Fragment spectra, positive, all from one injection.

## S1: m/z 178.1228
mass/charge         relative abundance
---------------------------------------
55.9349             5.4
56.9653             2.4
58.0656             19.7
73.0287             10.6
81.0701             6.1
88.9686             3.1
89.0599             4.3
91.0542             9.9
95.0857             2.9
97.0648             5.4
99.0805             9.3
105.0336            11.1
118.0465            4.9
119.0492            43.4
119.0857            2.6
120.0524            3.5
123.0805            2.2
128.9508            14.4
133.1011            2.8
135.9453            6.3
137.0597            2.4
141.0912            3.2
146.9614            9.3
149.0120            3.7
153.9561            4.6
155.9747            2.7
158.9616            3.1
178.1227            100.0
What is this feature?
C11H16NO+; most likely C11H16NO as [M]+. No structure assigned. Observed at 64 s.
Chance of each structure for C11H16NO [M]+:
- trimethyl(phenacyl)azanium, C[N+](C)(C)CC(=O)c1ccccc1 (0.50)
- none of these (0.50)
Fragment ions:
- 178.1227: precursor
- 133.1011: C10H13+ (loss of CH3NO)
- 119.0857: C9H11+ (loss of C2H5NO)
- 119.0492: C8H7O+ (loss of C3H9N)
- 105.0336: C7H5O+ (loss of C4H11N)
- 99.0805: C6H11O+ (loss of C5H5N)
- 97.0648: C6H9O+ (loss of C5H7N)
- 95.0857: C7H11+ (loss of C4H5NO)
- 91.0542: C7H7+ (loss of C4H9NO)
- 81.0701: C6H9+ (loss of C5H7NO)
- 58.0656: C3H8N+ (loss of C8H8O)

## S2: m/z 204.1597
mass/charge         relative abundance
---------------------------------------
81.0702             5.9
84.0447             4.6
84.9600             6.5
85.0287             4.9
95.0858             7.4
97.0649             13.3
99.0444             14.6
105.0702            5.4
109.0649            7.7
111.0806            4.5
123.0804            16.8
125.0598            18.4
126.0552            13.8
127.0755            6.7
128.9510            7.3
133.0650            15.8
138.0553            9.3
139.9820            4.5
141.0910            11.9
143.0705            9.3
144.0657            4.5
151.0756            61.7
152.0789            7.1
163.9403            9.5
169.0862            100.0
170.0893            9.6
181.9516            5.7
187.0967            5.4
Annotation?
Tentative composition C10H22NO3+. Some main peaks are unassigned, so the spectrum may be mixed. Observed at 77 s.

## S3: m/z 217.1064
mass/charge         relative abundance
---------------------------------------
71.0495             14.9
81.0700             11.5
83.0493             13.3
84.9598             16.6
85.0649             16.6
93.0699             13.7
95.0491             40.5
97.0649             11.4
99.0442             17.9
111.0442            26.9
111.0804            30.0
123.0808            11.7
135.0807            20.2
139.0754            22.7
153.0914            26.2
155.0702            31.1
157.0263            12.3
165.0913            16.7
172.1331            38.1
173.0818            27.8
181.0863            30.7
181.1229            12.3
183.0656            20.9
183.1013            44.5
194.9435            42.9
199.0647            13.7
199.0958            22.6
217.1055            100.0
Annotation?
Mass differences fit H2O to 199.0958, 2 H2O to 181.0863, CH2O2 + H2O to 153.0914, C5H8O4 to 85.0649. By mass alone: 93.0699 C7H9+, 81.0700 C6H9+, 71.0495 C4H7O+. Observed at 65 s.

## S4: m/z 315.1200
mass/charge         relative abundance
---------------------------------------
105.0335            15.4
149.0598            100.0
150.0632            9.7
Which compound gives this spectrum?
Ranked ion formulas (unconfirmed): C13H19N2O7+ (score 0.11, explains 100%). Observed at 66 s.

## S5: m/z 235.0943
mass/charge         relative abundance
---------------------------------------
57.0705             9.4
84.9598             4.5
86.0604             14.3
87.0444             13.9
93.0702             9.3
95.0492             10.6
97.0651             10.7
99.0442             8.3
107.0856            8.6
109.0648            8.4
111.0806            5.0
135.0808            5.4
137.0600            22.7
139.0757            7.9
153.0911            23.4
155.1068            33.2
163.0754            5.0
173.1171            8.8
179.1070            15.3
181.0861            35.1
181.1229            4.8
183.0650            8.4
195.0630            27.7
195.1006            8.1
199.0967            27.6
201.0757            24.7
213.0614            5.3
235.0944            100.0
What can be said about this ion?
C11H16NaO4+; most likely C11H16O4 as [M+Na]+. No structure assigned. A better scan would help confirm this. Observed at 82 s.
Fragment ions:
- 235.0944: precursor
- 199.0967: C10H15O4+ (loss of CHNa)
- 195.0630: C8H12NaO4+ (loss of C3H4)
- 183.0650: C9H11O4+ (loss of C2H5Na)
- 181.0861: C10H13O3+ (loss of CH3NaO)
- 163.0754: C10H11O2+ (loss of CH5NaO2)
- 155.1068: C9H15O2+ (loss of C2HNaO2)
- 153.0911: C9H13O2+ (loss of C2H3NaO2)
- 139.0757: C8H11O2+ (loss of C3H5NaO2)
- 137.0600: C8H9O2+ (loss of C3H7NaO2)
- 135.0808: C9H11O+ (loss of C2H5NaO3)
- 111.0806: C7H11O+ (loss of C4H5NaO3)
- 109.0648: C7H9O+ (loss of C4H7NaO3)
- 107.0856: C8H11+ (loss of C3H5NaO4)
- 99.0442: C5H7O2+ (loss of C6H9NaO2)
- 97.0651: C6H9O+ (loss of C5H7NaO3)
- 95.0492: C6H7O+ (loss of C5H9NaO3)
- 93.0702: C7H9+ (loss of C4H7NaO4)
- 87.0444: C4H7O2+ (loss of C7H9NaO2)
- 57.0705: C4H9+ (loss of C7H7NaO4)

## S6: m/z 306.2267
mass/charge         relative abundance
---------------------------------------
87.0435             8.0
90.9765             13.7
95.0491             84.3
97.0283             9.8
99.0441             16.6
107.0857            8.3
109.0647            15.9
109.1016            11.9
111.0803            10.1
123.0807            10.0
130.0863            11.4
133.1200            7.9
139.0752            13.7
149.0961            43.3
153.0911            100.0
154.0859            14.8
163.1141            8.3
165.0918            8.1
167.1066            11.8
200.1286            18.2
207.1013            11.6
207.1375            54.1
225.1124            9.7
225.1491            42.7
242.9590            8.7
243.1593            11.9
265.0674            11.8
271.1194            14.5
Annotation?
Tentative composition C15H32NO5+. A better scan would help confirm this. Observed at 83 s.
Fragment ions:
- 243.1593: C13H23O4+ (loss of C2H9NO)
- 225.1491: C13H21O3+ (loss of C2H11NO2)
- 207.1375: C13H19O2+ (loss of C2H13NO3)
- 167.1066: C10H15O2+ (loss of C5H17NO3)
- 165.0918: C10H13O2+ (loss of C5H19NO3)
- 154.0859: C8H12NO2+ (loss of C7H20O3)
- 153.0911: C9H13O2+ (loss of C6H19NO3)
- 149.0961: C10H13O+ (loss of C5H19NO4)
- 139.0752: C8H11O2+ (loss of C7H21NO3)
- 111.0803: C7H11O+ (loss of C8H21NO4)
- 109.1016: C8H13+ (loss of C7H19NO5)
- 109.0647: C7H9O+ (loss of C8H23NO4)
- 107.0857: C8H11+ (loss of C7H21NO5)
- 99.0441: C5H7O2+
- 97.0283: C5H5O2+
- 95.0491: C6H7O+
- 87.0435: C4H7O2+

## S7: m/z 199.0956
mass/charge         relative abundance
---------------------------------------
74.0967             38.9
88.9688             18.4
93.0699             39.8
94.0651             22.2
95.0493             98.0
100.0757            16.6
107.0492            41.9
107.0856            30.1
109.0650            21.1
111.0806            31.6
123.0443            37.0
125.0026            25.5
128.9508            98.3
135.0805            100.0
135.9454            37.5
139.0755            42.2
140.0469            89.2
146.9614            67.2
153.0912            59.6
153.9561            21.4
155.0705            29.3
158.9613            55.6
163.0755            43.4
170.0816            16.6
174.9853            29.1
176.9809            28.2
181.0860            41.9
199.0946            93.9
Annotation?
Mass differences fit 2 H2O to 163.0755, CH2O2 to 153.0912, C2H4O2 to 139.0755, CH2O2 + H2O to 135.0805. By mass alone: 107.0856 C8H11+, 94.0651 C6H8N+, 93.0699 C7H9+. Observed at 70 s.

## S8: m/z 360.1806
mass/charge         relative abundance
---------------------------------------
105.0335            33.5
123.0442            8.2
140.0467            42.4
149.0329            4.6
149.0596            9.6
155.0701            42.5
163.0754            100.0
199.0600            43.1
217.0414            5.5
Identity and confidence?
Tentative composition C20H26NO5+. Observed at 67 s.
Chance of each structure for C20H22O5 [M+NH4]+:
- Di(propylene glycol) dibenzoate, CC(COCC(C)OC(=O)c1ccccc1)OC(=O)c1ccccc1 (0.32)
- 2-(2-benzoyloxypropoxy)propyl benzoate, CC(COC(=O)c1ccccc1)OCC(C)OC(=O)c1ccccc1 (0.10)
- 3-(3-benzoyloxypropoxy)propyl benzoate, O=C(OCCCOCCCOC(=O)c1ccccc1)c1ccccc1 (0.09)
- 2-(1-benzoyloxypropan-2-yloxy)propyl benzoate, CC(COC(=O)c1ccccc1)OC(C)COC(=O)c1ccccc1 (0.04)
- none of these (0.45)
Fragment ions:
- 199.0600: C9H11O5+ (loss of C11H15N)
- 163.0754: C10H11O2+ (loss of C10H15NO3)
- 155.0701: C8H11O3+
- 149.0596: C9H9O2+
- 140.0467: C7H8O3+•
- 123.0442: C7H7O2+
- 105.0335: C7H5O+

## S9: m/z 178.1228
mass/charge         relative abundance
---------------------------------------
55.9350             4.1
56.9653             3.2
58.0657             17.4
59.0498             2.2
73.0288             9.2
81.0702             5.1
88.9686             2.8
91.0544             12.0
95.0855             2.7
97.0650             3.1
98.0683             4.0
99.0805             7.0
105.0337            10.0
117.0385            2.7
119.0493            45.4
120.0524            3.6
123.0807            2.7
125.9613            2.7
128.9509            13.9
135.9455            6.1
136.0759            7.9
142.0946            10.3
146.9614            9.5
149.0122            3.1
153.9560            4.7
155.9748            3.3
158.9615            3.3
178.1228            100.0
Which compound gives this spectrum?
[M]+ of C11H16NO; a weak lead is trimethyl(phenacyl)azanium, C[N+](C)(C)CC(=O)c1ccccc1 or something close to it. Observed at 74 s.
Chance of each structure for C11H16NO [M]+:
- trimethyl(phenacyl)azanium, C[N+](C)(C)CC(=O)c1ccccc1 (0.50)
- none of these (0.50)
Fragment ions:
- 178.1228: precursor
- 136.0759: C8H10NO+ (loss of C3H6)
- 119.0493: C8H7O+ (loss of C3H9N)
- 105.0337: C7H5O+ (loss of C4H11N)
- 99.0805: C6H11O+ (loss of C5H5N)
- 97.0650: C6H9O+ (loss of C5H7N)
- 95.0855: C7H11+ (loss of C4H5NO)
- 91.0544: C7H7+ (loss of C4H9NO)
- 81.0702: C6H9+ (loss of C5H7NO)
- 59.0498: C3H7O+ (loss of C8H9N)
- 58.0657: C3H8N+ (loss of C8H8O)

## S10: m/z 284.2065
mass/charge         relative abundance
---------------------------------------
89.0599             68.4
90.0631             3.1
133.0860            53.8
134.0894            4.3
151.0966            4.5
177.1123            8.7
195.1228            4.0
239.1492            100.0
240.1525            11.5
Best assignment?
Tentatively 3,6,9,12,15-Pentaoxaheptadecan-1-ol, CCOCCOCCOCCOCCOCCO (C12H26O6, [M+NH4]+). Likely class: Organooxygen compounds. Observed at 69 s.
Chance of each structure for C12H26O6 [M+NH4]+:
- 3,6,9,12,15-Pentaoxaheptadecan-1-ol, CCOCCOCCOCCOCCOCCO (0.55)
- none of these (0.45)
Fragment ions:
- 239.1492: C10H23O6+ (loss of C2H7N)
- 195.1228: C8H19O5+ (loss of C4H11NO)
- 151.0966: C6H15O4+ (loss of C6H15NO2)
- 133.0860: C6H13O3+ (loss of C6H17NO3)
- 89.0599: C4H9O2+ (loss of C8H21NO4)

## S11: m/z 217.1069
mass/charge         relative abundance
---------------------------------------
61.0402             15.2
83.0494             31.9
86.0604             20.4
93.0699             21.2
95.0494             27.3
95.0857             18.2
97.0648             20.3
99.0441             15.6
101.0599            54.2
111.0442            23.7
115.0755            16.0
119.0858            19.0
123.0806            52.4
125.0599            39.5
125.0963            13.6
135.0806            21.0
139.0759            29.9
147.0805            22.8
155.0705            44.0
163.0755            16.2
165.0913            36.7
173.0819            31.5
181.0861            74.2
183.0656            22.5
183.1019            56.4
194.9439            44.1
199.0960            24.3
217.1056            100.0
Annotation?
Tentative composition C10H17O5+. A better scan would help confirm this. Observed at 76 s.
Fragment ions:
- 217.1056: precursor
- 199.0960: C10H15O4+ (loss of H2O)
- 183.0656: C9H11O4+ (loss of CH6O)
- 181.0861: C10H13O3+ (loss of 2 H2O)
- 173.0819: C8H13O4+ (loss of C2H4O)
- 163.0755: C10H11O2+ (loss of 3 H2O)
- 155.0705: C8H11O3+ (loss of C2H6O2)
- 139.0759: C8H11O2+ (loss of C2H6O3)
- 135.0806: C9H11O+ (loss of CH6O4)
- 125.0963: C8H13O+ (loss of C2H4O4)
- 125.0599: C7H9O2+ (loss of C3H8O3)
- 119.0858: C9H11+ (loss of CH6O5)
- 115.0755: C6H11O2+ (loss of C4H6O3)
- 111.0442: C6H7O2+ (loss of C4H10O3)
- 101.0599: C5H9O2+ (loss of C5H8O3)
- 99.0441: C5H7O2+ (loss of C5H10O3)
- 97.0648: C6H9O+ (loss of C4H8O4)
- 95.0857: C7H11+ (loss of C3H6O5)
- 95.0494: C6H7O+ (loss of C4H10O4)
- 93.0699: C7H9+ (loss of C3H8O5)
- 83.0494: C5H7O+ (loss of C5H10O4)

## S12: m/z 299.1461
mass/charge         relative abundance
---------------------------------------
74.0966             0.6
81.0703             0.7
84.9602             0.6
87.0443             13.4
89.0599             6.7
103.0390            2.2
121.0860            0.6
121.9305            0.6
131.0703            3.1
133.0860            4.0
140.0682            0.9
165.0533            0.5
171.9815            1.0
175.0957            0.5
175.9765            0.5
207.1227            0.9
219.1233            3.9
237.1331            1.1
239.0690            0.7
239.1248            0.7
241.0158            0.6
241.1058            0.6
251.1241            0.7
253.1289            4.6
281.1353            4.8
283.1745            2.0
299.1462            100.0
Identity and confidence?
C13H24NaO6+; most likely C13H24O6 as [M+Na]+. No structure assigned. A better scan would help confirm this. Observed at 75 s.
Fragment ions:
- 299.1462: precursor
- 281.1353: C13H22NaO5+ (loss of H2O)
- 251.1241: C12H20NaO4+ (loss of CH4O2)
- 239.1248: C11H20NaO4+ (loss of C2H4O2)
- 237.1331: C10H21O6+ (loss of C3H3Na)
- 219.1233: C10H19O5+ (loss of C3H5NaO)
- 207.1227: C9H19O5+ (loss of C4H5NaO)
- 175.0957: C8H15O4+ (loss of C5H9NaO2)
- 165.0533: C7H10NaO3+ (loss of C6H14O3)
- 133.0860: C6H13O3+ (loss of C7H11NaO3)
- 131.0703: C6H11O3+ (loss of C7H13NaO3)
- 121.0860: C5H13O3+ (loss of C8H11NaO3)
- 103.0390: C4H7O3+ (loss of C9H17NaO3)
- 89.0599: C4H9O2+
- 87.0443: C4H7O2+
- 81.0703: C6H9+

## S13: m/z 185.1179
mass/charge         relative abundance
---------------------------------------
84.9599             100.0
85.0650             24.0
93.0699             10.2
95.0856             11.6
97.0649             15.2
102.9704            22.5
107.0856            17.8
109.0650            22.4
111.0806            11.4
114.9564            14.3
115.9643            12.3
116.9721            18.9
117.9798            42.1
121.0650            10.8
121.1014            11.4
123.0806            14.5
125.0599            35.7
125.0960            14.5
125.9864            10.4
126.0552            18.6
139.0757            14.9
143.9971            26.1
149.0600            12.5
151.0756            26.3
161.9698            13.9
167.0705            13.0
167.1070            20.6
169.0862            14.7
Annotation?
C10H17O3+; most likely C10H16O3 as [M+H]+. No structure assigned. Some main peaks are unassigned, so the spectrum may be mixed. Observed at 71 s.

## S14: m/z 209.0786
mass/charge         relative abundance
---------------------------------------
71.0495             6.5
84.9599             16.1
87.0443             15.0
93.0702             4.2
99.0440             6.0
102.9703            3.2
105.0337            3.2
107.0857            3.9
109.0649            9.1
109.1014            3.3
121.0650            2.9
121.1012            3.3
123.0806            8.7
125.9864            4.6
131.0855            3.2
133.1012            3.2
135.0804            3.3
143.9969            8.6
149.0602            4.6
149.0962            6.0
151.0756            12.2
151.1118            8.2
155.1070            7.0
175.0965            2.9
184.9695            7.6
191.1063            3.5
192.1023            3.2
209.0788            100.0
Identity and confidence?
C9H14NaO4+; most likely C9H14O4 as [M+Na]+. No structure assigned. This ion alone may not settle the call. Observed at 77 s.
Fragment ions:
- 209.0788: precursor
- 151.0756: C9H11O2+ (loss of H3NaO2)
- 149.0602: C9H9O2+ (loss of H5NaO2)
- 135.0804: C9H11O+ (loss of H3NaO3)
- 121.0650: C8H9O+ (loss of CH5NaO3)
- 109.0649: C7H9O+ (loss of C2H5NaO3)
- 107.0857: C8H11+ (loss of CH3NaO4)
- 105.0337: C7H5O+ (loss of C2H9NaO3)
- 99.0440: C5H7O2+ (loss of C4H7NaO2)
- 93.0702: C7H9+ (loss of C2H5NaO4)
- 87.0443: C4H7O2+ (loss of C5H7NaO2)
- 71.0495: C4H7O+ (loss of C5H7NaO3)

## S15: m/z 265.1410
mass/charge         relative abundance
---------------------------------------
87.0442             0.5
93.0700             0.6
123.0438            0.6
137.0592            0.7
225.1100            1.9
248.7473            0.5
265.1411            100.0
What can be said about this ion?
Tentative composition C13H22NaO4+. Observed at 76 s.
Chance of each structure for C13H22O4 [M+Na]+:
- diethyl 2-methylcyclohexane-1,1-dicarboxylate, CCOC(=O)C1(C(=O)OCC)CCCCC1C (0.26)
- 4-Octyl Itaconate, C=C(CC(=O)OCCCCCCCC)C(=O)O (0.07)
- none of these (0.67)
Fragment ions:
- 265.1411: precursor
- 225.1100: C10H18NaO4+ (loss of C3H4)
- 137.0592: C8H9O2+ (loss of C5H13NaO2)
- 123.0438: C7H7O2+ (loss of C6H15NaO2)
- 93.0700: C7H9+ (loss of C6H13NaO4)
- 87.0442: C4H7O2+ (loss of C9H15NaO2)

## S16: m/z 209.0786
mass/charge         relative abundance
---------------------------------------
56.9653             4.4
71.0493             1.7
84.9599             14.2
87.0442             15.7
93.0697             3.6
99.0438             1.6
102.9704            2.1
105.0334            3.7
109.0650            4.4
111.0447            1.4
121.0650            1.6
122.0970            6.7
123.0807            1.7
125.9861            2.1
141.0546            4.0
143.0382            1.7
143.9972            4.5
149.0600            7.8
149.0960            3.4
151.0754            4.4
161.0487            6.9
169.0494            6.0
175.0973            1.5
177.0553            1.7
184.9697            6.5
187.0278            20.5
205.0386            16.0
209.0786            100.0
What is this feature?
The ion is C9H14NaO4+. This ion alone may not settle the call. Observed at 58 s.

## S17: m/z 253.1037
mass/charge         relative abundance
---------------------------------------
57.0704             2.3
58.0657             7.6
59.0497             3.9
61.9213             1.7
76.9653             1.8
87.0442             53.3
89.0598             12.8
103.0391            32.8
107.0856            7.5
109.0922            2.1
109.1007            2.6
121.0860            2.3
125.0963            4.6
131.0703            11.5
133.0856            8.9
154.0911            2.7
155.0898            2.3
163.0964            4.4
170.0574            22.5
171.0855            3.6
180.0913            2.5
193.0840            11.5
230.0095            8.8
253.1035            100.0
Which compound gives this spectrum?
C11H18NaO5+; most likely C11H18O5 as [M+Na]+. No structure assigned. A better scan would help confirm this. Observed at 61 s.
Fragment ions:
- 253.1035: precursor
- 193.0840: C9H14NaO3+ (loss of C2H4O2)
- 170.0574: C8H10O4+•
- 163.0964: C7H15O4+ (loss of C4H3NaO)
- 133.0856: C6H13O3+ (loss of C5H5NaO2)
- 131.0703: C6H11O3+ (loss of C5H7NaO2)
- 125.0963: C8H13O+ (loss of C3H5NaO4)
- 121.0860: C5H13O3+ (loss of C6H5NaO2)
- 109.1007: C8H13+ (loss of C3H5NaO5)
- 107.0856: C8H11+ (loss of C3H7NaO5)
- 103.0391: C4H7O3+ (loss of C7H11NaO2)
- 89.0598: C4H9O2+ (loss of C7H9NaO3)
- 87.0442: C4H7O2+ (loss of C7H11NaO3)
- 59.0497: C3H7O+ (loss of C8H11NaO4)
- 57.0704: C4H9+ (loss of C7H9NaO5)

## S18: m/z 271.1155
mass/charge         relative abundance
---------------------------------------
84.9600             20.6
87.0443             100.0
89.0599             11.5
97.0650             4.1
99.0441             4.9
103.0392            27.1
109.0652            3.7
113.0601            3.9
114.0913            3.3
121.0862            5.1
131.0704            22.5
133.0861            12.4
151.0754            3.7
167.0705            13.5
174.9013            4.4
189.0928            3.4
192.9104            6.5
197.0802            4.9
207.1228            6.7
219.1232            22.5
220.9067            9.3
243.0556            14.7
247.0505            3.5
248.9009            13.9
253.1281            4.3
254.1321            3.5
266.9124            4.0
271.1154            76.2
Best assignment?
Tentative composition C11H20NaO6+. This ion alone may not settle the call. Observed at 76 s.
Fragment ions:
- 271.1154: precursor
- 219.1232: C10H19O5+ (loss of CHNaO)
- 207.1228: C9H19O5+ (loss of C2HNaO)
- 197.0802: C10H13O4+ (loss of CH7NaO2)
- 167.0705: C9H11O3+ (loss of C2H9NaO3)
- 133.0861: C6H13O3+ (loss of C5H7NaO3)
- 131.0704: C6H11O3+ (loss of C5H9NaO3)
- 121.0862: C5H13O3+ (loss of C6H7NaO3)
- 103.0392: C4H7O3+ (loss of C7H13NaO3)
- 99.0441: C5H7O2+ (loss of C6H13NaO4)
- 97.0650: C6H9O+ (loss of C5H11NaO5)
- 89.0599: C4H9O2+ (loss of C7H11NaO4)
- 87.0443: C4H7O2+ (loss of C7H13NaO4)

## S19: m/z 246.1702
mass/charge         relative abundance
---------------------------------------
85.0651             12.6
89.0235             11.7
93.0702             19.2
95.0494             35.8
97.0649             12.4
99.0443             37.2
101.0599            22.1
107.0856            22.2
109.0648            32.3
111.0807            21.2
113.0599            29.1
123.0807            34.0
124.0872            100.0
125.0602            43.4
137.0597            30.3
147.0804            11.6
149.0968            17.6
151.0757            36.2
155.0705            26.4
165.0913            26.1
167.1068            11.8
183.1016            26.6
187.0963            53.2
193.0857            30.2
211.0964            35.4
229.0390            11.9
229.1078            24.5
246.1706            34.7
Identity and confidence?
Tentative composition C12H24NO4+. Observed at 78 s.
Fragment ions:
- 246.1706: precursor
- 187.0963: C9H15O4+ (loss of C3H9N)
- 183.1016: C10H15O3+ (loss of C2H9NO)
- 167.1068: C10H15O2+ (loss of C2H9NO2)
- 165.0913: C10H13O2+ (loss of C2H11NO2)
- 151.0757: C9H11O2+ (loss of C3H13NO2)
- 149.0968: C10H13O+ (loss of C2H11NO3)
- 147.0804: C10H11O+ (loss of C2H13NO3)
- 125.0602: C7H9O2+ (loss of C5H15NO2)
- 113.0599: C6H9O2+ (loss of C6H15NO2)
- 111.0807: C7H11O+ (loss of C5H13NO3)
- 109.0648: C7H9O+ (loss of C5H15NO3)
- 107.0856: C8H11+ (loss of C4H13NO4)
- 101.0599: C5H9O2+ (loss of C7H15NO2)
- 99.0443: C5H7O2+ (loss of C7H17NO2)
- 97.0649: C6H9O+ (loss of C6H15NO3)
- 95.0494: C6H7O+ (loss of C6H17NO3)
- 93.0702: C7H9+ (loss of C5H15NO4)
- 89.0235: C3H5O3+ (loss of C9H19NO)
- 85.0651: C5H9O+ (loss of C7H15NO3)

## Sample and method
Sample origin: Homo sapiens
Instrument: Q Exactive
This injection: extract: ethanol-water (9:1); material: oral cavity swab; time: day 8; method: C18 reverse phase, positive ESI, Q Exactive
MassIVE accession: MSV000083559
